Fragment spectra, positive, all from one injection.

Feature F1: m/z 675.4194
ion 675.4240: 1000 C40H60NaO7+ precursor
ion 503.3281: 82
ion 546.4131: 57
ion 463.3284: 52
ion 121.0658: 52 C8H9O+
ion 319.1812: 30
ion 345.1870: 28
ion 411.1904: 25
ion 673.5621: 20
ion 113.0556: 19 C4H10NaO2+
ion 335.1873: 18 C19H27O5+
ion 391.6556: 13
What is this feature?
Ion formula probably C40H60NaO7+. A better scan would help confirm this. (p = 0.74). Elutes at 197 s.

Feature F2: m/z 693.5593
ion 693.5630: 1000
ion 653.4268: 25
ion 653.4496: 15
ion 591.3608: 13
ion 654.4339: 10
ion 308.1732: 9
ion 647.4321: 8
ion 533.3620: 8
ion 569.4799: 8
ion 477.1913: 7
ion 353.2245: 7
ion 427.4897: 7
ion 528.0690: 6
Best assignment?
Ion formula probably C40H78NaO7+. A better scan would help confirm this. Elutes at 198 s.

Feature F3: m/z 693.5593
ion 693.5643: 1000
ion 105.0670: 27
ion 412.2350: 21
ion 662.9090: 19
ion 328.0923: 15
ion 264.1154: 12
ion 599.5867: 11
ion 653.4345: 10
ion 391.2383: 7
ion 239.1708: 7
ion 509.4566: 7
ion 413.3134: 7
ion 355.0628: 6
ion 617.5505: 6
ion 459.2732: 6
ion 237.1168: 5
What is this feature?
Ion formula probably C40H78NaO7+. A better scan would help confirm this. Elutes at 198 s.

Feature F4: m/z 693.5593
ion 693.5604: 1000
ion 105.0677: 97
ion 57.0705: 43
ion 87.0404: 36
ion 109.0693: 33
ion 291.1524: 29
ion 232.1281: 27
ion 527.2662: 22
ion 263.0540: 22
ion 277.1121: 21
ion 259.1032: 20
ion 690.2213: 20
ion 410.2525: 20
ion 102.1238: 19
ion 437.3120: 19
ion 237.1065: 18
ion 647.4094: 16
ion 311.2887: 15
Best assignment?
Ion formula probably C40H78NaO7+. A better scan would help confirm this. Elutes at 198 s.

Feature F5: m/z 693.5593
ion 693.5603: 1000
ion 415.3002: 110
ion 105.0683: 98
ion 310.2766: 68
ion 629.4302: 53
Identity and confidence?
Likely formula C40H78O7 ([M+Na]+, ion C40H78NaO7+). A better scan would help confirm this. (p = 0.74). Elutes at 200 s.

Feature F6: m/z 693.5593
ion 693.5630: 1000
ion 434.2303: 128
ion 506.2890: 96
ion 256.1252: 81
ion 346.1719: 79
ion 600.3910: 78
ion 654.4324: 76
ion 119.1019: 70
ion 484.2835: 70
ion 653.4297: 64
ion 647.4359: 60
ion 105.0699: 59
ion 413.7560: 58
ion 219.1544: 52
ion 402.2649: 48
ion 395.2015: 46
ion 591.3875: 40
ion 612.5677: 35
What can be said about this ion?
Ion formula probably C40H78NaO7+. A better scan would help confirm this. Elutes at 200 s.

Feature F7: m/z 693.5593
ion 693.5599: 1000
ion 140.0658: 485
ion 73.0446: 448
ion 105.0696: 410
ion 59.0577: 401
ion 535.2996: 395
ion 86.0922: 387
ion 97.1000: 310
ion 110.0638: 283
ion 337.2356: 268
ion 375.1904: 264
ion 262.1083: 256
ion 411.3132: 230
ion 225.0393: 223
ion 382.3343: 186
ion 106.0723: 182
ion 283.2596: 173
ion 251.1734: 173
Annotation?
Ion formula probably C40H78NaO7+. A better scan would help confirm this. Elutes at 200 s.

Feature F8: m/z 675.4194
ion 675.4193: 1000 C40H60NaO7+ precursor
ion 391.2059: 331 C20H32NaO6+
ion 392.2147: 199
ion 607.4808: 94
ion 446.0972: 75
ion 217.0864: 56 C13H13O3+
ion 392.1211: 25
ion 673.3640: 16
ion 660.5853: 16
Best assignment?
Likely formula C40H60O7 ([M+Na]+, ion C40H60NaO7+). A better scan would help confirm this. (p = 0.70). Elutes at 200 s.

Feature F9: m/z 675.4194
ion 391.2115: 1000
ion 675.4214: 470 C40H60NaO7+ precursor
ion 392.2129: 230
ion 198.0953: 74
ion 409.2283: 70
ion 393.2074: 54 C25H29O4+
ion 69.0705: 52 C5H9+
ion 89.0598: 46
ion 589.3792: 31
ion 661.4663: 29
ion 355.1691: 28
ion 391.2796: 28
ion 166.1298: 26
ion 639.4461: 26
ion 315.8011: 25
ion 394.2113: 23
ion 351.2135: 22
ion 244.0852: 22
What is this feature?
Ion formula probably C40H60NaO7+. A better scan would help confirm this. (p = 0.76). Elutes at 200 s.

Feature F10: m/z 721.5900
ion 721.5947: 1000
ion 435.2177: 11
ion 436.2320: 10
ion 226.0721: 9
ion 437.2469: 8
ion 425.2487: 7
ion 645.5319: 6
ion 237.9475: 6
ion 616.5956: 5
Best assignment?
Ion formula probably C51H77O2+. A better scan would help confirm this. Elutes at 202 s.

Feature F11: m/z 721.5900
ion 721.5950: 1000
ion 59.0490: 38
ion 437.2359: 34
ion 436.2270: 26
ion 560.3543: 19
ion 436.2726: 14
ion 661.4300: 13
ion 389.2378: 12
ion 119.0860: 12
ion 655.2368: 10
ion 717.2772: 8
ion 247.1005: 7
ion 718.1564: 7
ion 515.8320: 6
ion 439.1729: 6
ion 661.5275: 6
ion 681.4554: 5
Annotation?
Ion formula probably C51H77O2+. A better scan would help confirm this. Elutes at 202 s.

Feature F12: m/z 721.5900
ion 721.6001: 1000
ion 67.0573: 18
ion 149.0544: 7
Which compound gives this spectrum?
Ion formula probably C51H77O2+. A better scan would help confirm this. Elutes at 207 s.

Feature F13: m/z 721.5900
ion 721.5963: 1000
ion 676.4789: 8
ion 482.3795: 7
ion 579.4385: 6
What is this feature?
Ion formula probably C51H77O2+. A better scan would help confirm this. Elutes at 207 s.

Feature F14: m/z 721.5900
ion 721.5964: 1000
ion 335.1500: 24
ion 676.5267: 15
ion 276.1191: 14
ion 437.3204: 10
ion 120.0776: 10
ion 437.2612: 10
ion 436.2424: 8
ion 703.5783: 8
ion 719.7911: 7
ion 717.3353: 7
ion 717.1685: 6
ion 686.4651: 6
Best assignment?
Ion formula probably C51H77O2+. A better scan would help confirm this. Elutes at 207 s.

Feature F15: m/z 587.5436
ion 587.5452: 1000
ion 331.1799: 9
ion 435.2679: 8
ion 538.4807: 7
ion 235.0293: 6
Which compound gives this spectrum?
The ion is C36H72N2NaO2+. This ion alone may not settle the call. Elutes at 207 s.

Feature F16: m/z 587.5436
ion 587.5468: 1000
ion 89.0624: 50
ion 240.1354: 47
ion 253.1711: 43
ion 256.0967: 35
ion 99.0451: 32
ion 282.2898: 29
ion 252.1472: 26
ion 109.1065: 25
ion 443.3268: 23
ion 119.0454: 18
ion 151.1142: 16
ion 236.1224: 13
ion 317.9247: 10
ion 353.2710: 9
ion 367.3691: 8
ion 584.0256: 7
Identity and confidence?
The ion is C36H72N2NaO2+. This ion alone may not settle the call. Elutes at 208 s.

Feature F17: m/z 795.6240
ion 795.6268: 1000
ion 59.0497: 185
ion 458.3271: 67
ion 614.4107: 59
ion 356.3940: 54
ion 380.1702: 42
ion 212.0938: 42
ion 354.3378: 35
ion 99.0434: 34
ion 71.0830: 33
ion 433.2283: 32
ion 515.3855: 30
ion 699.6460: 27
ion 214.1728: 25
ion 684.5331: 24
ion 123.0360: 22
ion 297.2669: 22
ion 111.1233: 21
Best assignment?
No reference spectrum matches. No confident formula. Low-mass fragments fit 59.0497 C3H7O+. Elutes at 208 s.

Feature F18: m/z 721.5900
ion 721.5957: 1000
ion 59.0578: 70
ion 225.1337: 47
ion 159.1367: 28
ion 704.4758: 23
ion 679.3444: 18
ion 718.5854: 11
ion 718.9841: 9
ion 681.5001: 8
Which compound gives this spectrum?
Ion formula probably C51H77O2+. A better scan would help confirm this. Elutes at 209 s.

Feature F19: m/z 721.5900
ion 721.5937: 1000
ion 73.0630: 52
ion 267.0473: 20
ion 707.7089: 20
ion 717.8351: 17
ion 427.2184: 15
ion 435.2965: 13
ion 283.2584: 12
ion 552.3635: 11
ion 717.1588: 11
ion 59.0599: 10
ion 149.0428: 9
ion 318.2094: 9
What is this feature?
Ion formula probably C51H77O2+. A better scan would help confirm this. Elutes at 210 s.

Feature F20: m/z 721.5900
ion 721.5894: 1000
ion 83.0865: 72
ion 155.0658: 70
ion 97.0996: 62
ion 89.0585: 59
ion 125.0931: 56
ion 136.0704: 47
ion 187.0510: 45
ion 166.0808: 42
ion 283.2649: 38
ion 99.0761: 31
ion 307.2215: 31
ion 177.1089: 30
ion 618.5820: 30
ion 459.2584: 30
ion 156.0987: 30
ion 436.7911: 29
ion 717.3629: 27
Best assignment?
Ion formula probably C51H77O2+. A better scan would help confirm this. Elutes at 210 s.

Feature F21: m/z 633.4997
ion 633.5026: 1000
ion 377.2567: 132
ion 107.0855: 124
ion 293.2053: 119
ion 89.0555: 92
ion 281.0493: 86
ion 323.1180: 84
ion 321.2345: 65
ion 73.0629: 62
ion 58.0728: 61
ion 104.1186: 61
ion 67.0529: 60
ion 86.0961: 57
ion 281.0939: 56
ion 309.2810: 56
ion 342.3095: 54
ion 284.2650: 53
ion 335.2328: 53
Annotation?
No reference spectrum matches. No confident formula. Low-mass fragments fit 107.0855 C8H11+, 104.1186 C4H14N3+, 86.0961 C5H12N+. Possible markers: 86.0961 (leucine or isoleucine immonium). Elutes at 210 s.

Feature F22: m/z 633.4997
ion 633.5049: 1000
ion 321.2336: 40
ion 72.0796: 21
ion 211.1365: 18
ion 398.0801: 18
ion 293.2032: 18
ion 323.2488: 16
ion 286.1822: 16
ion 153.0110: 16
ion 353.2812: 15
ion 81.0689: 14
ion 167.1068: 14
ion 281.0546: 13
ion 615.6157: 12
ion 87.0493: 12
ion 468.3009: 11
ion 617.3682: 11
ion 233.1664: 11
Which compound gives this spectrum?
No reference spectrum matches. No confident formula. Low-mass fragments fit 72.0796 C4H10N+. Elutes at 212 s.

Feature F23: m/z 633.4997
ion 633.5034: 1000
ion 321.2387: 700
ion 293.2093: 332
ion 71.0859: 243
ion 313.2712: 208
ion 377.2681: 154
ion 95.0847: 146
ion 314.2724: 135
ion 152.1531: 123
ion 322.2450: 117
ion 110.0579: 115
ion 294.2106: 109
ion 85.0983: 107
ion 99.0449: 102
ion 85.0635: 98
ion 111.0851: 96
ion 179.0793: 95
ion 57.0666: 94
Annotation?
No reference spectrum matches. No confident formula. Low-mass fragments fit 71.0859 C5H11+. Elutes at 212 s.

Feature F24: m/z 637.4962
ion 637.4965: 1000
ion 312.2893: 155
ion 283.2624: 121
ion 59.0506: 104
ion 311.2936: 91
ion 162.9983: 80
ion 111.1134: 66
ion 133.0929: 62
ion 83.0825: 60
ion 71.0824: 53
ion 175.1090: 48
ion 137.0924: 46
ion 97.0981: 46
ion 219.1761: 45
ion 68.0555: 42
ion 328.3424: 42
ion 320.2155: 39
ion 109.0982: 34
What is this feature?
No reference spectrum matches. No confident formula. Low-mass fragments fit 59.0506 C3H7O+. Elutes at 212 s.

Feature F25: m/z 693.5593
ion 693.5612: 1000 C40H78NaO7+ precursor
ion 75.0438: 295 C3H7O2+
ion 437.3255: 181 C24H46NaO5+
ion 409.2923: 171 C22H42NaO5+
ion 71.0869: 155 C5H11+
ion 131.0705: 103 C6H11O3+
ion 438.3286: 97
ion 57.0343: 91 C3H5O+
ion 57.0681: 74 C4H9+
ion 59.0519: 68
ion 132.0798: 66
ion 239.2321: 65
ion 85.0992: 63
ion 590.4308: 59
ion 97.0979: 58
ion 439.3181: 52
ion 109.0998: 50
ion 267.2682: 49 C18H35O+
Identity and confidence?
Likely formula C40H78O7 ([M+Na]+, ion C40H78NaO7+). A better scan would help confirm this. (p = 0.74). Elutes at 214 s.

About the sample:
Source: Antarctic bacteria
Acquired on: Agilent QTOF
Data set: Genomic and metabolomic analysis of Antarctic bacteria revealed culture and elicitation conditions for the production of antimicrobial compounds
